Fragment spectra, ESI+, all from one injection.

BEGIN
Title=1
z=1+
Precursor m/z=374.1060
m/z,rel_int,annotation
57.034,111,C3H5O+
79.055,106,C6H7+
81.070,257,C6H9+
83.086,97,C6H11+
95.086,189,C7H11+
105.070,117,C8H9+
296.073,227,
314.084,218,C11H17NNaO8+ loss of C2H4O2
356.094,561,C13H19NNaO9+ loss of H2O
374.104,1000,C13H21NNaO10+ precursor
END
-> Ion formula probably C13H21NNaO10+. (p = 0.52). Elutes at 7.2 min.
Chance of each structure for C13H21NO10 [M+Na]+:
0.27 N-Acetyl-9-O-acetylneuraminic acid, CC(=O)NC1C(O)CC(O)(C(=O)O)OC1C(O)C(O)COC(C)=O
0.06 CC(=O)NC1C(OC(C)=O)CC(O)(C(=O)O)OC1C(O)C(O)CO
0.06 7-O-Acetyl-N-acetylneuraminic acid, CC(=O)NC1C(O)CC(O)(C(=O)O)OC1C(OC(C)=O)C(O)CO
0.03 CC(=O)NC1C(O)CC(O)(C(=O)O)OC1C(O)C(CO)OC(C)=O
0.58 something else

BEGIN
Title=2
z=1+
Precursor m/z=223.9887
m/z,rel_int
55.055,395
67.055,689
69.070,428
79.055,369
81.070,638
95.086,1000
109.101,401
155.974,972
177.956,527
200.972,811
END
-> Likely inorganic or metal-containing ion. A better scan would help confirm this. (p = 0.78). Elutes at 7.3 min.

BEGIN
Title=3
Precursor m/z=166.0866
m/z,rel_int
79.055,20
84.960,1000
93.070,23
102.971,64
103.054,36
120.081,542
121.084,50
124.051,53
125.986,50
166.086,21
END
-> Ion C9H12NO2+, likely [M+H]+ of C9H11NO2; structure open. Much of the strong signal is not assigned to this ion. Elutes at 7.3 min.

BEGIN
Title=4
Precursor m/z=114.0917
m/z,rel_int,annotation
68.050,158,C4H6N+ loss of C2H6O
69.070,74,C5H9+ loss of CH3NO
70.029,828,C3H4NO+ loss of C3H8
70.066,1000,C4H8N+ loss of C2H4O
72.938,715,
86.072,266,
87.045,109,
90.948,121,
96.008,485,
114.091,426,C6H12NO+ precursor
END
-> Ion C6H12NO+, likely [M+H]+ of C6H11NO; structure open. (p = 0.88). Elutes at 7.3 min.
Chance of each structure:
0.07 Aminocaproic acid, NCCCCCC(=O)O as [M+H-H2O]+
0.04 2,4,5-trimethyl-2,5-dihydro-1,3-oxazole, CC1=NC(C)OC1C as [M+H]+
0.03 2-[[(1E)-buta-1,3-dienyl]amino]ethanol, C=CC=CNCCO as [M+H]+
0.86 something else

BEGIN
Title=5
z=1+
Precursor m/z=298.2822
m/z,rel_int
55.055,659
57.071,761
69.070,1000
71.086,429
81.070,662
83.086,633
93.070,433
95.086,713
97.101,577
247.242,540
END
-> Ion formula probably C19H37O2+. The selected precursor is its M+1 isotope peak. (p = 0.68). Elutes at 7.3 min.

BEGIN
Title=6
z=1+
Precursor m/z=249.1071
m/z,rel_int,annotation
67.055,698,
79.055,377,
81.070,671,
93.070,573,
95.086,626,
109.101,448,
121.101,441,
135.117,334,
136.048,1000,C4H7N3NaO+
247.242,415,
END
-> [2M+Na]+ of C4H7N3O; best candidate, uncertain: Creatinine, CN1CC(=O)NC1=N. This ion alone may not settle the call. (p = 0.66). Elutes at 7.3 min.

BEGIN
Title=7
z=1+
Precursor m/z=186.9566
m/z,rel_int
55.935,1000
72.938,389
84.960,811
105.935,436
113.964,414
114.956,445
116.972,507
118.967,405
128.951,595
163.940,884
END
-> Likely inorganic or metal-containing ion. (p = 0.80). Elutes at 7.3 min.

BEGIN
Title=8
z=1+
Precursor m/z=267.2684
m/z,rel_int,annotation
55.055,376,C4H7+
57.071,488,C4H9+
67.055,559,C5H7+
69.070,524,C5H9+
71.086,320,C5H11+
81.070,716,C6H9+
83.086,389,C6H11+
95.086,679,C7H11+
109.101,345,C8H13+
136.062,1000,
END
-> Ion formula C18H35O+; adduct and structure open. (p = 1.00). Elutes at 7.3 min.

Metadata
Organism: Mus musculus
Instrument: Q Exactive Plus
Sample metadata: health: acute Chagas disease (T. cruzi infected); intestine segment position: B; treatment: benznidazole; time: 10 days of treatment; material: large intestine tissue
Data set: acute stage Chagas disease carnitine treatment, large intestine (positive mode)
